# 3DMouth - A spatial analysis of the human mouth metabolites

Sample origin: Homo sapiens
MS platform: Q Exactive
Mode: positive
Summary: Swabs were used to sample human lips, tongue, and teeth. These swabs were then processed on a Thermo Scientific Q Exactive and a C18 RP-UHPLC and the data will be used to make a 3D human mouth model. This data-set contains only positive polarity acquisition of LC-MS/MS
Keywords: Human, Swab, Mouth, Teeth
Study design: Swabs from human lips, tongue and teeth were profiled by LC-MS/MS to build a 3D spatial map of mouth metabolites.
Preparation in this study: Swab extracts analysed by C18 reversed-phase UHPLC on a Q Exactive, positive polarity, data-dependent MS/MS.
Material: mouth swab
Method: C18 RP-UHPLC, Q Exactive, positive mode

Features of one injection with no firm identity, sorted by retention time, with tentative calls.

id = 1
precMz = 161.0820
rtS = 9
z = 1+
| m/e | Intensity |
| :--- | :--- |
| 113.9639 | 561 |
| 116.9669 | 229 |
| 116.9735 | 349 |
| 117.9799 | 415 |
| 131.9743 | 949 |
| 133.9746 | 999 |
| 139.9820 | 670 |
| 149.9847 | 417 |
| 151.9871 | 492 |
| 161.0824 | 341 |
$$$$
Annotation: Reads as inorganic or metal-containing ion. Estimated probability 0.80.

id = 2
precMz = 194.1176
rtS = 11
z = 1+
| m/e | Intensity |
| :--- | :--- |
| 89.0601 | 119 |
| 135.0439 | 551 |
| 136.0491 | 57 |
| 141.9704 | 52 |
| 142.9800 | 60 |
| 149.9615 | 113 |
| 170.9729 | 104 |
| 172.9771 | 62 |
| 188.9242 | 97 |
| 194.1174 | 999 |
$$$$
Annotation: Ion formula C11H16NO2+; adduct and structure open. A better scan would help confirm this. Estimated probability 0.95.
Fragment ions: m/z 135.0439 C8H7O2+ loss of C3H9N | m/z 194.1174 C11H16NO2+ (precursor)

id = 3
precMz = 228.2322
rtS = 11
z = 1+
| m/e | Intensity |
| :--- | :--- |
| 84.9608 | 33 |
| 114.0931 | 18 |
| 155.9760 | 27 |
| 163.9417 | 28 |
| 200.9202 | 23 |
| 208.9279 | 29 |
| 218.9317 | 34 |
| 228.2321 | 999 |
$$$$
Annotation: Ion formula probably C14H30NO+. A better scan would help confirm this.

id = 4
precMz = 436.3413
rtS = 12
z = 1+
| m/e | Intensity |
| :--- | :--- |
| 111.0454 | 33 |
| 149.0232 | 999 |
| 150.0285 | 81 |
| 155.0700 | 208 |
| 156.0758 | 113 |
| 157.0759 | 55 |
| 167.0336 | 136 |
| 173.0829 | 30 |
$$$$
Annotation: C26H46NO4+; most likely C26H42O4 as [M+NH4]+. No structure assigned. Likely class: Benzene and substituted derivatives. A better scan would help confirm this. Estimated probability 0.78.
Candidates for C26H42O4 [M+NH4]+, with the chance of each: Dinonyl phthalate, CCCCCCCCCOC(=O)c1ccccc1C(=O)OCCCCCCCCC, p=0.07 | dinonan-2-yl benzene-1,3-dicarboxylate, CCCCCCCC(C)OC(=O)c1cccc(C(=O)OC(C)CCCCCCC)c1, p=0.03 | not listed, p=0.90
Fragment ions: m/z 149.0232 C8H5O3+ | m/z 167.0336 C8H7O4+

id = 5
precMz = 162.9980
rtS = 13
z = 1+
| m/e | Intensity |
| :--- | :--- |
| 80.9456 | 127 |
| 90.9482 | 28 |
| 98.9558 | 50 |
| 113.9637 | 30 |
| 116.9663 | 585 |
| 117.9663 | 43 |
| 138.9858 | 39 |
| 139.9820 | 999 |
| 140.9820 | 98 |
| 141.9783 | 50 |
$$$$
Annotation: Reads as inorganic or metal-containing ion. Estimated probability 0.80.

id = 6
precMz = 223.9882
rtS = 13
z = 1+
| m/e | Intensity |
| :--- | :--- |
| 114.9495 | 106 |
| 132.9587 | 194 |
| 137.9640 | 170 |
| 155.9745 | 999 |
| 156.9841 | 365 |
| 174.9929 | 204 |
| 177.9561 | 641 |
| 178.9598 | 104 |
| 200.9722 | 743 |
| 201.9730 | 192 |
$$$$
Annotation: Reads as inorganic or metal-containing ion. Estimated probability 0.80.

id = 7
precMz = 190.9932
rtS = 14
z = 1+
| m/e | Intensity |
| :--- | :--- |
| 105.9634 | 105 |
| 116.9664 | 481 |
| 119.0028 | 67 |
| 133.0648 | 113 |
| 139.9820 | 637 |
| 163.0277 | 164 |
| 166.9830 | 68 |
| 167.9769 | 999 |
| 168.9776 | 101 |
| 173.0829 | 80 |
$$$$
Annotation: Reads as inorganic or metal-containing ion. Estimated probability 0.80.

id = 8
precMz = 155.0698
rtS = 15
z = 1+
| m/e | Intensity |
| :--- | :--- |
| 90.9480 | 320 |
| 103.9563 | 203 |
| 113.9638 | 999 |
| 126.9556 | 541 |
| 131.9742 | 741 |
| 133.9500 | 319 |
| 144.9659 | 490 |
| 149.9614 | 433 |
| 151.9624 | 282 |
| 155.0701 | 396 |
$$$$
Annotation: Ion formula C8H11O3+; adduct and structure open. Possibly formed in the source. Some main peaks are unassigned, so the spectrum may be mixed.
